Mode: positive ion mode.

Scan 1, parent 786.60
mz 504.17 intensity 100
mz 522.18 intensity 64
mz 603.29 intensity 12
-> Best ion formula, uncertain: C44H85NO8P+. This scan alone may not settle the call. Retention 1529 s.

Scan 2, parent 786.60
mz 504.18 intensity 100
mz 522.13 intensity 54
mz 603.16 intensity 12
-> Best ion formula, uncertain: C44H85NO8P+. Retention 1532 s.

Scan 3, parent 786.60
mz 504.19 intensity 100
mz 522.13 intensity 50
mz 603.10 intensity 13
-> Best ion formula, uncertain: C44H85NO8P+. This scan alone may not settle the call. Retention 1534 s.

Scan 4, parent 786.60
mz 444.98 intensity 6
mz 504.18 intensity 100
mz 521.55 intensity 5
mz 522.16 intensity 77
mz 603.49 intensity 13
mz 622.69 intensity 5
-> Best ion formula, uncertain: C44H85NO8P+. This scan alone may not settle the call. Retention 1537 s.

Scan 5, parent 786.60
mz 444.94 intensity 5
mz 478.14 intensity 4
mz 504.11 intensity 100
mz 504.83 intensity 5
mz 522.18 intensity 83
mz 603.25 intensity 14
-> Best ion formula, uncertain: C44H85NO8P+. This scan alone may not settle the call. Retention 1538 s.

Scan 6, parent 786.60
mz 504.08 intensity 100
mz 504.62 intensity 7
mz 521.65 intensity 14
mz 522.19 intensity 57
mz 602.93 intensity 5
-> Best ion formula, uncertain: C44H85NO8P+. Retention 1539 s.

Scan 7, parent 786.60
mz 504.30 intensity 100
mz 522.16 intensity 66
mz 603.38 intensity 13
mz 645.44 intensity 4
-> Best ion formula, uncertain: C44H85NO8P+. Retention 1541 s.

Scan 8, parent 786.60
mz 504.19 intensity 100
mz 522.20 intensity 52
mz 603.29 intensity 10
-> Best ion formula, uncertain: C44H85NO8P+. This scan alone may not settle the call. Retention 1542 s.

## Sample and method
Organism or sample type: Homo sapiens
Preparation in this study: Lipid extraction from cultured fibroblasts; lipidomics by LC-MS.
Sample: material: fibroblast cells; treatment: mock infection; genotype: PEX3 knockdown
Study: MetaboLights MTBLS652 - GNPS Infection-Induced Peroxisome Biogenesis Is a Metabolic Strategy for Herpesvirus Replication
